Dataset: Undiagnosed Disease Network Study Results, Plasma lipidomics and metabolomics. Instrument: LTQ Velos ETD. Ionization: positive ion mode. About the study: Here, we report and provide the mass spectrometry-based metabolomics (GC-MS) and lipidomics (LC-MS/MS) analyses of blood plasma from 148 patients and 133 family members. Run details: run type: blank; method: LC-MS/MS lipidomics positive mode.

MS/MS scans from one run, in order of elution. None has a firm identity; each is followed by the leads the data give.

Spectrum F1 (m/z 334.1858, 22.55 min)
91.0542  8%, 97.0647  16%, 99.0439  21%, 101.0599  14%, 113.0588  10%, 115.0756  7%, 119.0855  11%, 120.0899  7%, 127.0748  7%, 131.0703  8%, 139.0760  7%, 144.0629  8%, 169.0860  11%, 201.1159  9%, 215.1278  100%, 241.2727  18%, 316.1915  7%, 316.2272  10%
Tentative composition C15H28NO7+. The call may need more than this one scan. Estimated probability 0.81.
Fragment ions: m/z 91.0542 C7H7+; m/z 97.0647 C6H9O+; m/z 99.0439 C5H7O2+; m/z 101.0599 C5H9O2+; m/z 113.0588 C6H9O2+; m/z 115.0756 C6H11O2+; m/z 119.0855 C9H11+; m/z 127.0748 C7H11O2+; m/z 131.0703 C6H11O3+; m/z 139.0760 C8H11O2+; m/z 169.0860 C9H13O3+; m/z 215.1278 C11H19O4+

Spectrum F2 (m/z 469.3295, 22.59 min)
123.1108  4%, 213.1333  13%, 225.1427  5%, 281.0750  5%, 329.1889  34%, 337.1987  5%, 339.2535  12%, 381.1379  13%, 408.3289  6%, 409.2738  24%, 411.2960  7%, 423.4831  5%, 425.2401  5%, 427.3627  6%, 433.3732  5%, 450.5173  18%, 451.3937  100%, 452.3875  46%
Tentative composition C28H46NaO4+. Another ion of the same compound would help confirm this.

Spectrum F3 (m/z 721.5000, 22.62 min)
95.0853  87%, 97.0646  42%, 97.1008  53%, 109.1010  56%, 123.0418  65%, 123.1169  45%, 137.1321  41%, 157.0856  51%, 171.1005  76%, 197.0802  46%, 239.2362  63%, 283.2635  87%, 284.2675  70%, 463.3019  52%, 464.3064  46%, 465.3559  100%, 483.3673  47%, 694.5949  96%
By mass alone: 157.0856 C8H13O3+, 137.1321 C10H17+, 123.1169 C9H15+, 109.1010 C8H13+, 97.1008 C7H13+, 97.0646 C6H9O+, 95.0853 C7H11+.

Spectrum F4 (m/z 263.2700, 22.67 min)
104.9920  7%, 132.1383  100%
Tentative composition C14H35N2O2+. Estimated probability 0.74.
Fragment ions: m/z 132.1383 C7H18NO+

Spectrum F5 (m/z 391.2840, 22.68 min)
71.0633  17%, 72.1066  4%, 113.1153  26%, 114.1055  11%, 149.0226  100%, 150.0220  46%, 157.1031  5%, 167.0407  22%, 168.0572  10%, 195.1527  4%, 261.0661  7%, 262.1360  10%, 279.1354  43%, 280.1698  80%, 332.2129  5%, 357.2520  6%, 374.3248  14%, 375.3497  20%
Likely formula C24H38O4 ([M+H]+, ion C24H39O4+). Much of the strong signal is not assigned to this ion.

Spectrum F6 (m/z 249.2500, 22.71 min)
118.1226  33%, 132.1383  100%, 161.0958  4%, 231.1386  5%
Unknown.

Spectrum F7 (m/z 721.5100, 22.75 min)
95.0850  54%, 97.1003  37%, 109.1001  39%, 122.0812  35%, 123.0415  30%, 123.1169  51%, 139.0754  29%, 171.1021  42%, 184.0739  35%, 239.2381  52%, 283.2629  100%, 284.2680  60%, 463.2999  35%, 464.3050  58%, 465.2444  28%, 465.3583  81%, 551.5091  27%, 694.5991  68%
By mass alone: 171.1021 C9H15O3+, 139.0754 C8H11O2+, 123.1169 C9H15+, 122.0812 C4H12NO3+.

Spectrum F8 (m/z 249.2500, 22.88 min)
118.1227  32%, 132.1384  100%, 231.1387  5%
Unassigned.

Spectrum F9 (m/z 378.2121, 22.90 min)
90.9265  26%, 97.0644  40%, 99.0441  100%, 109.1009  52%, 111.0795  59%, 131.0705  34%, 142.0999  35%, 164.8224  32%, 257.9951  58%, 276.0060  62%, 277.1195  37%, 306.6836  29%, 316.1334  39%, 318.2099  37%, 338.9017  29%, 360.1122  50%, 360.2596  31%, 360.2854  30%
Tentative composition C17H32NO8+. A better scan would help confirm this.

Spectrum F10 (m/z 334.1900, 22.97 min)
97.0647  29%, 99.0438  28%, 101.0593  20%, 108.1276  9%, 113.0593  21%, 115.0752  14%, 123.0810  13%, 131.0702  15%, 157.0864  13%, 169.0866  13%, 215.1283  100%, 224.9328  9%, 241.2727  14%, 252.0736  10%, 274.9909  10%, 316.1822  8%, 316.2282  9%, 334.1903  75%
By mass alone: 131.0702 C6H11O3+, 115.0752 C6H11O2+, 113.0593 C6H9O2+, 101.0593 C5H9O2+, 99.0438 C5H7O2+, 97.0647 C6H9O+.

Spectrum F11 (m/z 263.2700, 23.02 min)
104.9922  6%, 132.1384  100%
Tentative composition C14H35N2O2+. Estimated probability 0.74.
Fragment ions: m/z 132.1384 C7H18NO+

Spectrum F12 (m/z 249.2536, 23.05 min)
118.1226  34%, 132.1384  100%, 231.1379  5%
By mass alone: 132.1384 C7H18NO+, 118.1226 C6H16NO+.

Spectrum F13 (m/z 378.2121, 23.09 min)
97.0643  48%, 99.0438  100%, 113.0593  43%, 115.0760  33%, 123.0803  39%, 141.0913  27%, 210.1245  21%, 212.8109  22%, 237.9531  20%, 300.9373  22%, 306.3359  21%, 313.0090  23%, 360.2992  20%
Tentative composition C17H32NO8+. A better scan would help confirm this. Estimated probability 0.79.
Fragment ions: m/z 97.0643 C6H9O+; m/z 99.0438 C5H7O2+; m/z 113.0593 C6H9O2+; m/z 115.0760 C6H11O2+; m/z 123.0803 C8H11O+; m/z 141.0913 C8H13O2+; m/z 210.1245 C12H18O3+•

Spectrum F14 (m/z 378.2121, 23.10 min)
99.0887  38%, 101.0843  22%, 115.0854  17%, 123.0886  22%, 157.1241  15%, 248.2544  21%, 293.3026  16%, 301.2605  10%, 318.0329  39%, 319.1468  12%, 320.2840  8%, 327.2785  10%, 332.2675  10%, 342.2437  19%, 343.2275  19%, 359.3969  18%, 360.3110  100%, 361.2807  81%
Tentative composition C17H32NO8+. A better scan would help confirm this. Much of the strong signal is not assigned to this ion.

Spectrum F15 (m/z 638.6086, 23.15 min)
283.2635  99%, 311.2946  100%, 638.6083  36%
Tentative composition C40H80NO4+. Estimated probability 0.85.
Fragment ions: m/z 283.2635 C18H35O2+; m/z 311.2946 C20H39O2+; m/z 638.6083 precursor

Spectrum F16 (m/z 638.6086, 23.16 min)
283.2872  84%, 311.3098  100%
Tentative composition C40H80NO4+. A better scan would help confirm this. Much of the strong signal is not assigned to this ion.

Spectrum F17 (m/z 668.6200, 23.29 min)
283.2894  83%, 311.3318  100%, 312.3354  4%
Tentative composition C41H82NO5+. A better scan would help confirm this. Estimated probability 0.83.
Fragment ions: m/z 311.3318 C21H43O+

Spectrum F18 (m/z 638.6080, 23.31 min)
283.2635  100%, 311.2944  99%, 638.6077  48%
Tentative composition C40H80NO4+. Estimated probability 0.84.
Fragment ions: m/z 283.2635 C18H35O2+; m/z 311.2944 C20H39O2+; m/z 638.6077 precursor

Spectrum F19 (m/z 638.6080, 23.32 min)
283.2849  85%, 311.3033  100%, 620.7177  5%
Tentative composition C40H80NO4+. A better scan would help confirm this. Much of the strong signal is not assigned to this ion.

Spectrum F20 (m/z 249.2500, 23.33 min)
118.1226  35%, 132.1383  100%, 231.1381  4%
No confident match or formula.

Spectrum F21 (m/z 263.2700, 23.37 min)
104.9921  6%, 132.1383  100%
Tentative composition C14H35N2O2+. Estimated probability 0.74.
Fragment ions: m/z 132.1383 C7H18NO+

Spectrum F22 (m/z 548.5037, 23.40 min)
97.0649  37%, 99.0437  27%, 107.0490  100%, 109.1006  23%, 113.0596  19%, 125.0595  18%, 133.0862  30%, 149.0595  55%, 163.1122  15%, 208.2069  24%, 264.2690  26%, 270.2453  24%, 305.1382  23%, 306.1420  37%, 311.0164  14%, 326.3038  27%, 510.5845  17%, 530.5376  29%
Tentative composition C35H66NO3+. Estimated probability 0.64.
Fragment ions: m/z 97.0649 C6H9O+; m/z 99.0437 C5H7O2+; m/z 107.0490 C7H7O+; m/z 109.1006 C8H13+; m/z 113.0596 C6H9O2+; m/z 125.0595 C7H9O2+; m/z 149.0595 C9H9O2+; m/z 163.1122 C11H15O+; m/z 208.2069 C14H26N+; m/z 264.2690 C18H34N+

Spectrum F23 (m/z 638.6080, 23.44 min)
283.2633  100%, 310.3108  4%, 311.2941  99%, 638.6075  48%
Tentative composition C40H80NO4+. Estimated probability 0.84.
Fragment ions: m/z 283.2633 C18H35O2+; m/z 310.3108 C20H40NO+; m/z 311.2941 C20H39O2+; m/z 638.6075 precursor

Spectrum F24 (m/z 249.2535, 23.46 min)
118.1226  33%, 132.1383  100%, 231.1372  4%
By mass alone: 132.1383 C7H18NO+, 118.1226 C6H16NO+.

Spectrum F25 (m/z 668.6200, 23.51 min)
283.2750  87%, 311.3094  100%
Composition C41H82NO5+; not identified further. A better scan would help confirm this. Much of the strong signal is not assigned to this ion.
